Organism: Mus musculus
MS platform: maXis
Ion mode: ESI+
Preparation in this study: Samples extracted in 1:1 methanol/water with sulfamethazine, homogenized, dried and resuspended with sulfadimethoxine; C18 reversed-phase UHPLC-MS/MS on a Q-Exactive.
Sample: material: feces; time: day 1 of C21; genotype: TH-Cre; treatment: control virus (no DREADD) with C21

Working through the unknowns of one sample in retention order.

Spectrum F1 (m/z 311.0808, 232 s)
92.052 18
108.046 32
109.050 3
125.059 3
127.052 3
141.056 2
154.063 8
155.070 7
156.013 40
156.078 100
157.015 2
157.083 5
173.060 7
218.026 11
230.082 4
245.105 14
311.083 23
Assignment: Likely Sulfadimethoxine, COc1cc(NS(=O)(=O)c2ccc(N)cc2)nc(OC)n1 (C12H14N4O4S, [M+H]+). Class: Benzene and substituted derivatives. Estimated probability 0.79.
Peak formulas, by exact mass: 92.052: C6H6N+; 108.046: C6H6NO+; 154.063: C6H8N3O2+; 156.013: C6H6NO2S+; 156.078: C6H10N3O2+; 218.026: C6H8N3O4S+ loss of C6H7N; 245.105: C12H13N4O2+ loss of H2O2S; 311.083: precursor
Chance of each structure for C12H14N4O4S [M+H]+: Sulfadimethoxine, COc1cc(NS(=O)(=O)c2ccc(N)cc2)nc(OC)n1 (79%); sulphamoprine, COc1cc(OC)nc(NS(=O)(=O)c2ccc(N)cc2)n1 (9%); Sulfadoxine, COc1ncnc(NS(=O)(=O)c2ccc(N)cc2)c1OC (5%); other (7%)

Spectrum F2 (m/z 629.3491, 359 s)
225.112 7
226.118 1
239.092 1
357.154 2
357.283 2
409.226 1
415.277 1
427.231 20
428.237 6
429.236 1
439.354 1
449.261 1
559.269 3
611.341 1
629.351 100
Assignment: Best ion formula, uncertain: C30H54NaO12+. Estimated probability 0.76.
Peak formulas, by exact mass: 225.112: C10H18NaO4+; 357.154: C15H26NaO8+; 357.283: C22H38NaO2+; 409.226: C20H34NaO7+; 415.277: C22H39O7+; 427.231: C20H36NaO8+; 449.261: C23H38NaO7+; 611.341: C30H52NaO11+ loss of H2O; 629.351: precursor

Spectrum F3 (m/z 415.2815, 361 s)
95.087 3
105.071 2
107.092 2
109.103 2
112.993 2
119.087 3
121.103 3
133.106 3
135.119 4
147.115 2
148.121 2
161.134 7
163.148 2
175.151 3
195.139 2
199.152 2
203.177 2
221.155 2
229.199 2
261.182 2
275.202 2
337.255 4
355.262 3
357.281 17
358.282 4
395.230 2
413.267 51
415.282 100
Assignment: Ion formula C24H40NaO4+; adduct and structure open.

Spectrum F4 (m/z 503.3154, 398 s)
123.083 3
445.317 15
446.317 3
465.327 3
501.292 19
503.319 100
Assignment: Best ion formula, uncertain: C24H48NaO9+. A better scan would help confirm this.

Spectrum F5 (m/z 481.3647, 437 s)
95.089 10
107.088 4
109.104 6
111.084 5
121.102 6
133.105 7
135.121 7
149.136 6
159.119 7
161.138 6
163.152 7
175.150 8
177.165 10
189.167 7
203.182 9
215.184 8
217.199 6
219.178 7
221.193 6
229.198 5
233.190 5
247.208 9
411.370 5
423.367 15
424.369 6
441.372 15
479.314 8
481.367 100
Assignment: Ion C30H50NaO3+, likely [M+Na]+ of C30H50O3; structure open. Estimated probability 0.84.
Peak formulas, by exact mass: 107.088: C8H11+; 109.104: C8H13+; 121.102: C9H13+; 149.136: C11H17+; 159.119: C12H15+; 163.152: C12H19+; 189.167: C14H21+; 203.182: C15H23+; 215.184: C16H23+; 217.199: C16H25+; 219.178: C15H23O+; 221.193: C15H25O+; 229.198: C17H25+; 233.190: C14H26NaO+; 411.370: C29H47O+ loss of CH3NaO2; 481.367: precursor

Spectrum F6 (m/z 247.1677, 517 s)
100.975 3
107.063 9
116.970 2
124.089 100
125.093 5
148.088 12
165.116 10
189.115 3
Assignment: Best ion formula, uncertain: C12H19N6+. Estimated probability 0.74.
Peak formulas, by exact mass: 107.063: C6H7N2+; 124.089: C6H10N3+; 148.088: C8H10N3+ loss of C4H9N3; 165.116: C8H13N4+ loss of C4H6N2

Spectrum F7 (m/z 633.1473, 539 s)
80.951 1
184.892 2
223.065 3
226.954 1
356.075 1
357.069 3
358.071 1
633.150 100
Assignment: Best ion formula, uncertain: C27H30NaO16+. A better scan would help confirm this. Estimated probability 0.70.
Peak formulas, by exact mass: 223.065: C11H11O5+; 633.150: precursor

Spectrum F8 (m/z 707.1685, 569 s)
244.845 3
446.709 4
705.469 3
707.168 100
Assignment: Likely siloxane background ion. A better scan would help confirm this. Estimated probability 0.93.

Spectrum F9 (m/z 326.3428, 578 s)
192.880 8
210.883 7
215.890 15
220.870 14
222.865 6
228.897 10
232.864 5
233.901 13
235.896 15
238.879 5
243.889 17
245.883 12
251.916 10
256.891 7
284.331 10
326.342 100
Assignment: Best ion formula, uncertain: C21H44NO+. A better scan would help confirm this.

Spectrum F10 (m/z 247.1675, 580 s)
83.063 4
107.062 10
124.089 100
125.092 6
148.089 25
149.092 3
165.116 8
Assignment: Best ion formula, uncertain: C12H19N6+. Estimated probability 0.74.
Peak formulas, by exact mass: 107.062: C6H7N2+; 124.089: C6H10N3+; 148.089: C8H10N3+ loss of C4H9N3; 165.116: C8H13N4+ loss of C4H6N2

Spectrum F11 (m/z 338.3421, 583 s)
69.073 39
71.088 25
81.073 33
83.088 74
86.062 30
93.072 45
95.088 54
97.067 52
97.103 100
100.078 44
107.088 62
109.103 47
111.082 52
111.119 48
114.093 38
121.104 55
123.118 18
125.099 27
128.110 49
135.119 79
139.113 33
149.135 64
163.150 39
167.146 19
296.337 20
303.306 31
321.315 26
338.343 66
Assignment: Ion C22H44NO+, likely [M+H]+ of C22H43NO; structure open. Class: Fatty Acyls. Estimated probability 0.97.
Peak formulas, by exact mass: 71.088: C5H11+; 83.088: C6H11+; 86.062: C4H8NO+; 93.072: C7H9+; 95.088: C7H11+; 97.067: C6H9O+; 97.103: C7H13+; 100.078: C5H10NO+; 107.088: C8H11+; 109.103: C8H13+; 111.082: C7H11O+; 111.119: C8H15+; 114.093: C6H12NO+; 121.104: C9H13+; 123.118: C9H15+; 125.099: C8H13O+; 128.110: C7H14NO+; 135.119: C10H15+; 139.113: C9H15O+; 149.135: C11H17+; 163.150: C12H19+; 167.146: C11H19O+; 296.337: C20H42N+ loss of C2H2O; 303.306: C22H39+ loss of H2O + NH3; 338.343: precursor

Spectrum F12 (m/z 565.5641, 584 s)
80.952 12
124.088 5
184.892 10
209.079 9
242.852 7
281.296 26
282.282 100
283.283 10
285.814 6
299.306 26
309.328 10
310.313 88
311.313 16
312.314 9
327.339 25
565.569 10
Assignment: [M+H]+ of C36H72N2O2; probably N-[2-(hexadecanoylamino)ethyl]octadecanamide, CCCCCCCCCCCCCCCCCC(=O)NCCNC(=O)CCCCCCCCCCCCCCC or a near isomer. Class: Fatty Acyls. Estimated probability 0.73.
Peak formulas, by exact mass: 281.296: C18H37N2+; 282.282: C18H36NO+; 299.306: C18H39N2O+; 309.328: C20H41N2+; 310.313: C20H40NO+; 327.339: C20H43N2O+; 565.569: precursor
Chance of each structure for C36H72N2O2 [M+H]+: N-[2-(hexadecanoylamino)ethyl]octadecanamide, CCCCCCCCCCCCCCCCCC(=O)NCCNC(=O)CCCCCCCCCCCCCCC (73%); other (27%)

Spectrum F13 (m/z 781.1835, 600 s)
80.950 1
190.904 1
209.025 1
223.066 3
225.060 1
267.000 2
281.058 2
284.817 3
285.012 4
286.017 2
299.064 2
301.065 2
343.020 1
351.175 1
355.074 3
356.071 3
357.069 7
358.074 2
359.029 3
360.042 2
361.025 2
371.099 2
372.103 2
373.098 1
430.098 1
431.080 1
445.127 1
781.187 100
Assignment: Likely siloxane background ion. A better scan would help confirm this. Estimated probability 0.93.

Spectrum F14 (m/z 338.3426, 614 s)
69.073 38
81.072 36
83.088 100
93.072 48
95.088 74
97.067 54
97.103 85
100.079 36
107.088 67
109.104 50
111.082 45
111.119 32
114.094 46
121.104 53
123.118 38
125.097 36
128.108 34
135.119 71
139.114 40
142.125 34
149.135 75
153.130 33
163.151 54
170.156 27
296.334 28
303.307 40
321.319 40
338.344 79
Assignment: A weak lead: FA 22:1 amide, C22H43NO, [M+H]+. Estimated probability 0.97.
Peak formulas, by exact mass: 81.072: C6H9+; 83.088: C6H11+; 93.072: C7H9+; 95.088: C7H11+; 97.067: C6H9O+; 97.103: C7H13+; 107.088: C8H11+; 109.104: C8H13+; 111.082: C7H11O+; 111.119: C8H15+; 114.094: C6H12NO+; 121.104: C9H13+; 123.118: C9H15+; 125.097: C8H13O+; 128.108: C7H14NO+; 135.119: C10H15+; 139.114: C9H15O+; 142.125: C8H16NO+; 149.135: C11H17+; 153.130: C10H17O+; 163.151: C12H19+; 170.156: C10H20NO+; 296.334: C20H42N+ loss of C2H2O; 303.307: C22H39+ loss of H2O + NH3; 321.319: C22H41O+ loss of NH3; 338.344: precursor

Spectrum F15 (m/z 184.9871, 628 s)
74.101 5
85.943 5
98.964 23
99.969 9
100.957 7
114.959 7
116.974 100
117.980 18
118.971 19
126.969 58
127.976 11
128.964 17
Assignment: Likely inorganic or metal-containing ion. Estimated probability 0.80.

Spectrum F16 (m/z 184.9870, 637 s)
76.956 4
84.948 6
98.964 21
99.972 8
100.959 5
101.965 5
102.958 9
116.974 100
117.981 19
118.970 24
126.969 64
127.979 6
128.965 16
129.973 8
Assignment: Likely inorganic or metal-containing ion. Estimated probability 0.80.

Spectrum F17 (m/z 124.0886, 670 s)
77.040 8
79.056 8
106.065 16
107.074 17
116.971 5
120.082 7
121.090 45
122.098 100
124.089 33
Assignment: Small ions: 79.056 C6H7+.

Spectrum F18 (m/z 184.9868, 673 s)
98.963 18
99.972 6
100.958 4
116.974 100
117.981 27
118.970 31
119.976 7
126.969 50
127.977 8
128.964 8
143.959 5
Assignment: Likely inorganic or metal-containing ion. Estimated probability 0.80.

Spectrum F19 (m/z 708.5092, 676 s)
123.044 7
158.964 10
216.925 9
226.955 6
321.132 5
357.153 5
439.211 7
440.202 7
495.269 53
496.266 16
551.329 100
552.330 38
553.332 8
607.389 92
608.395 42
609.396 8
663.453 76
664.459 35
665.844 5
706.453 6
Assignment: Formula candidates: C37H76NO7P2+, score 0.20.
